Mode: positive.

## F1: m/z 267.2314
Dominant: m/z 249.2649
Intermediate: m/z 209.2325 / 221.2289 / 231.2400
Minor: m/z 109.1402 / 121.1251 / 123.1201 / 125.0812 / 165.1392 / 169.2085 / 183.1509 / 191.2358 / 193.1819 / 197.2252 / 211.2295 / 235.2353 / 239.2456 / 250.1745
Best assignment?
Composition C17H31O2+; not identified further. A better scan would help confirm this. Some main peaks are unassigned, so the spectrum may be mixed. Eluted at 12.4 min.

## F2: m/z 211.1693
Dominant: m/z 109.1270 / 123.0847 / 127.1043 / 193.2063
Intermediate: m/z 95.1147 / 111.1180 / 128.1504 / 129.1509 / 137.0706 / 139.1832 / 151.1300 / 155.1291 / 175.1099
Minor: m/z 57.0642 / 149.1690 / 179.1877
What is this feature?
Composition C13H23O2+; not identified further. A better scan would help confirm this. Some main peaks are unassigned, so the spectrum may be mixed. Eluted at 12.0 min.

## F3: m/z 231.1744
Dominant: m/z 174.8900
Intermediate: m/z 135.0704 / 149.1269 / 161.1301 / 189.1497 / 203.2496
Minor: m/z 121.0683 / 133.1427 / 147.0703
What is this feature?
Composition C16H23O+; not identified further. A better scan would help confirm this. Some main peaks are unassigned, so the spectrum may be mixed. Eluted at 12.6 min.

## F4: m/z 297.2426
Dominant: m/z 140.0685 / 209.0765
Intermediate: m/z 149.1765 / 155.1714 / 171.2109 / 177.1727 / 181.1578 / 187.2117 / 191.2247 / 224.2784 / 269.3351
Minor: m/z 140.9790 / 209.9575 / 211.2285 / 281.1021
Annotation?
Composition C18H33O3+; not identified further. A better scan would help confirm this. Some main peaks are unassigned, so the spectrum may be mixed. Eluted at 12.3 min.

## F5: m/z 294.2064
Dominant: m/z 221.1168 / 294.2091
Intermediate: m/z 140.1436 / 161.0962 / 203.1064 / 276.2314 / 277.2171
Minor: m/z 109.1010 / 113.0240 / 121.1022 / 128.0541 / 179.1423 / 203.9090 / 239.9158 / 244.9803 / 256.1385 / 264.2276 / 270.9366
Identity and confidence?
Formula candidates: C17H28NO3+, score 0.64. The first would be C17H27NO3 as [M+H]+. Under C17H28NO3+: peaks explained: 221.1168 C13H17O3+, 179.1423 C12H19O+, 161.0962 C11H13O+, 140.1436 C9H18N+. Eluted at 12.1 min.

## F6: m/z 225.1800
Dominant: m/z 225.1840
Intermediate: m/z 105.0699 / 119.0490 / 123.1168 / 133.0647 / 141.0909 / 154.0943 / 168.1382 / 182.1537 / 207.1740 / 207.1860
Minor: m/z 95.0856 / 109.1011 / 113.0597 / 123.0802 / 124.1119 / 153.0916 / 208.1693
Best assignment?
Unknown. Eluted at 12.4 min.

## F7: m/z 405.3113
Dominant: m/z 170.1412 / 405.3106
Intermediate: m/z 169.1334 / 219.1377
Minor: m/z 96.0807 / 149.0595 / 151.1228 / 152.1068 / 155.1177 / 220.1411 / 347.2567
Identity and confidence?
Formula candidates: C24H41N2O3+, score 0.74. The first would be C24H40N2O3 as [M+H]+. Under C24H41N2O3+: fragment formulas: 219.1377 C14H19O2+, 169.1334 C9H17N2O+, 155.1177 C8H15N2O+. Eluted at 12.6 min.

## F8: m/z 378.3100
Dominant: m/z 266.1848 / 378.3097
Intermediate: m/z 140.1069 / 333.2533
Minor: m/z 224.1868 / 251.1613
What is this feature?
Mass differences fit C2H7N to 333.2533. Formula candidates: C22H40N3O2+, score 0.49. Eluted at 11.8 min.

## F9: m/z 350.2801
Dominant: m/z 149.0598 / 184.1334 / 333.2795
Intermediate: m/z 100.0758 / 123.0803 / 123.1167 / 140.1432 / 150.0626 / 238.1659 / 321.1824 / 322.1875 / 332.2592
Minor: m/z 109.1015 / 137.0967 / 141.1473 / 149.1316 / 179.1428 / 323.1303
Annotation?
Low-mass fragments fit 140.1432 C9H18N+, 123.1167 C9H15+, 109.1015 C8H13+. Formula candidates: C20H36N3O2+, score 0.30. Eluted at 12.1 min.

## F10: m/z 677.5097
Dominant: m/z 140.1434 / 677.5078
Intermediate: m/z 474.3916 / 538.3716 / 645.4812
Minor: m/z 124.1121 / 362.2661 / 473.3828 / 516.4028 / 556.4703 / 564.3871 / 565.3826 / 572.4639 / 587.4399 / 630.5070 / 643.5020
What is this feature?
Low-mass fragments fit 140.1434 C9H18N+. Formula candidates: C39H69N2O7+, score 0.12. Eluted at 11.9 min.

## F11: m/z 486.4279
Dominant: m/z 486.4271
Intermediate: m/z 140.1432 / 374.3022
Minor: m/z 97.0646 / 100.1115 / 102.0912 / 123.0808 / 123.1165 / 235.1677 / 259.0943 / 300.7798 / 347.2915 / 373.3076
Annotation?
Main product ions: 374.3022 C20H36N7+, 373.3076 C21H37N6+, 347.2915 C19H35N6+, 140.1432 C9H18N+. Ion formula probably C28H52N7+. Confidence 0.50. Eluted at 11.7 min.
Structure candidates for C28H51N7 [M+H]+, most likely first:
  CCCCCCCCN(c1nc(N2CCCC2)nc(N2CCCC2)n1)C1CC(C)(C)NC(C)(C)C1: 0.18
  not listed: 0.82

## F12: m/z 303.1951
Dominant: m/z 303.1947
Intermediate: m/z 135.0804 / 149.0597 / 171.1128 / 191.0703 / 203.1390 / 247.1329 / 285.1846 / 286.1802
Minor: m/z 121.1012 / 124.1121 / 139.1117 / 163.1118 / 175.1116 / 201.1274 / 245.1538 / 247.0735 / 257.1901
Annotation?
Mass differences fit H2O to 285.1846, CH2O2 to 257.1901, C4H8 to 247.1329. Assigned ions: 285.1846 C19H25O2+, 247.1329 C15H19O3+, 191.0703 C11H11O3+, 149.0597 C9H9O2+, 139.1117 C9H15O+, 135.0804 C9H11O+. C19H27O3+; most likely C19H26O3 as [M+H]+. No structure assigned. Confidence 0.85. Eluted at 12.3 min.

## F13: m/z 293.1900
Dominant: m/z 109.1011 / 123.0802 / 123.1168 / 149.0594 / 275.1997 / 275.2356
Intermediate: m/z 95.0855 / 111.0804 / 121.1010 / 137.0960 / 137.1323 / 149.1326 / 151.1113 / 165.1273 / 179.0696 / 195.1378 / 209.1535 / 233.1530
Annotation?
Low-mass fragments fit 123.1168 C9H15+, 109.1011 C8H13+, 95.0855 C7H11+. Eluted at 12.3 min.

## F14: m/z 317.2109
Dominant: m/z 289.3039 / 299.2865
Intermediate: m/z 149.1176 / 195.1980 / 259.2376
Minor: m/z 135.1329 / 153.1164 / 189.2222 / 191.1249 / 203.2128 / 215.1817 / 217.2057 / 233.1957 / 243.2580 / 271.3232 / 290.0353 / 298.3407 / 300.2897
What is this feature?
Ion formula probably C20H29O3+. Some main peaks are unassigned, so the spectrum may be mixed. Eluted at 12.6 min.

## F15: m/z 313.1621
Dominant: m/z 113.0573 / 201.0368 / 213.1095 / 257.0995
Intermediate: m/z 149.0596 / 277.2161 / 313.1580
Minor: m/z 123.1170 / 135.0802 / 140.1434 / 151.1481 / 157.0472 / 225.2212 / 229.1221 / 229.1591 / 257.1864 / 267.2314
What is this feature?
Mass differences fit C4H8 to 257.0995. Fragment formulas: 257.0995 C10H18NaO6+, 201.0368 C6H10NaO6+, 113.0573 C4H10NaO2+. C14H26NaO6+; most likely C14H26O6 as [M+Na]+. No structure assigned. Confidence 0.74. Eluted at 12.2 min.
Structure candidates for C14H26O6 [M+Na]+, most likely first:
  CC(C)(C)OC(=O)OCCCCOC(=O)OC(C)(C)C (in silico): 0.14
  not listed: 0.86

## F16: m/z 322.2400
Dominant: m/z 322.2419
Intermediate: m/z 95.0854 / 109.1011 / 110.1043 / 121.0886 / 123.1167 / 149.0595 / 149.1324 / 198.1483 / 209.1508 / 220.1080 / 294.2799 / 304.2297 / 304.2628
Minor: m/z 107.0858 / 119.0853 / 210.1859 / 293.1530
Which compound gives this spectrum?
Mass differences fit H2O to 304.2297. Low-mass fragments fit 109.1011 C8H13+, 107.0858 C8H11+, 95.0854 C7H11+. Eluted at 12.6 min.

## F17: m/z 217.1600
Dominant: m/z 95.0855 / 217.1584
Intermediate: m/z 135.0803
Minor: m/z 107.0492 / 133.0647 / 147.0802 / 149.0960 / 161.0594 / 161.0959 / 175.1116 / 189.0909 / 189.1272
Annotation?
Fragment formulas: 161.0959 C11H13O+, 135.0803 C9H11O+, 95.0855 C7H11+. C15H21O+; most likely C15H20O as [M+H]+. No structure assigned. Confidence 0.85. Eluted at 12.3 min.

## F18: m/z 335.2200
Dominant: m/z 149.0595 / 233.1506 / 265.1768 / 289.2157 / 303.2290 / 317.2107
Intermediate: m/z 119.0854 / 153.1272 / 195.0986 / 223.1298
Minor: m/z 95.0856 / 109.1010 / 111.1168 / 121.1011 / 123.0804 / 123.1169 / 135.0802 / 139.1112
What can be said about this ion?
Mass differences fit H2O to 317.2107, CH2O2 to 289.2157. Ion formula probably C18H32NaO4+. Another ion of the same compound would help confirm this. Confidence 0.66. Eluted at 12.5 min.

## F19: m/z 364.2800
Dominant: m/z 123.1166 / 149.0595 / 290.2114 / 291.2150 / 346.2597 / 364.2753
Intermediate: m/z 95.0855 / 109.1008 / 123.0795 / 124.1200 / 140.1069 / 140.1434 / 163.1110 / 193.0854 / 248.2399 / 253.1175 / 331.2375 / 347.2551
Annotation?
Mass differences fit NH3 to 347.2551. Low-mass fragments fit 140.1434 C9H18N+, 123.1166 C9H15+, 109.1008 C8H13+. Eluted at 12.3 min.

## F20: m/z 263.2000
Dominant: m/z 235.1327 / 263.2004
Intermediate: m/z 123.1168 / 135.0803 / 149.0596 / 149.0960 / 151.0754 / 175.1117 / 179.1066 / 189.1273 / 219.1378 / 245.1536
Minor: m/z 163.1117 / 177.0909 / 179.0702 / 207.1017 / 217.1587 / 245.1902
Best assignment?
Mass differences fit H2O to 245.1902. Ion formula probably C17H27O2+. Confidence 0.89. Eluted at 11.7 min.

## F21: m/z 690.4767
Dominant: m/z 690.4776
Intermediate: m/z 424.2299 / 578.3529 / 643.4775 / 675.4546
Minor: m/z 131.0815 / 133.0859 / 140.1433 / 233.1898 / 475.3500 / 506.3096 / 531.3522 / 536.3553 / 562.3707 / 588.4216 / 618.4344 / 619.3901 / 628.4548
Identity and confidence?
Low-mass fragments fit 140.1433 C9H18N+. Formula candidates: C36H68NO11+, score 0.28. Eluted at 12.4 min.

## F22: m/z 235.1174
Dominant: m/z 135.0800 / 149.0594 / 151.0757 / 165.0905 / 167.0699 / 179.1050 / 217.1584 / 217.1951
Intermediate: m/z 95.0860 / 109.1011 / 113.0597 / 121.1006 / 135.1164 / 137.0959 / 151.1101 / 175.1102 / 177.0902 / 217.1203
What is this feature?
Low-mass fragments fit 95.0860 C7H11+. Eluted at 12.5 min.

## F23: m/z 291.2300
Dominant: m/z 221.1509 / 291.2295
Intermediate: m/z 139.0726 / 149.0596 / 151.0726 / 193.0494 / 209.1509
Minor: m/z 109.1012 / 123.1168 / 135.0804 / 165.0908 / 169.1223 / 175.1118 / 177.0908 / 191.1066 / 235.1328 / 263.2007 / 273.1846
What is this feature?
Low-mass fragments fit 123.1168 C9H15+, 109.1012 C8H13+. Eluted at 11.9 min.

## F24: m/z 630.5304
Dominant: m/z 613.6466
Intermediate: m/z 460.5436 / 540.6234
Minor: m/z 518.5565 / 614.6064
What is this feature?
Reads as inorganic or metal-containing ion. A better scan would help confirm this. Confidence 0.69. Eluted at 11.8 min.

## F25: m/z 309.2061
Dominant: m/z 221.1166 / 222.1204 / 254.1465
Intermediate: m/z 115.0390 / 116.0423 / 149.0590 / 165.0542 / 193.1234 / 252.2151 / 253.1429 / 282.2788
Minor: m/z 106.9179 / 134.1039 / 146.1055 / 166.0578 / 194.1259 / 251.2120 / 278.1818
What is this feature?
Mass differences fit C4H8 to 253.1429. Composition C18H29O4+; not identified further. A better scan would help confirm this. Some main peaks are unassigned, so the spectrum may be mixed. Eluted at 11.7 min.

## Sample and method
Organism: Homo sapiens
Mass spectrometer: LTQ Orbitrap Velos
Run details: method: lipidomics LC-MS/MS positive mode, HSS T3 column, LTQ Orbitrap Velos; treatment: mock infection; material: primary human airway epithelial cells; time: 24 h
Title: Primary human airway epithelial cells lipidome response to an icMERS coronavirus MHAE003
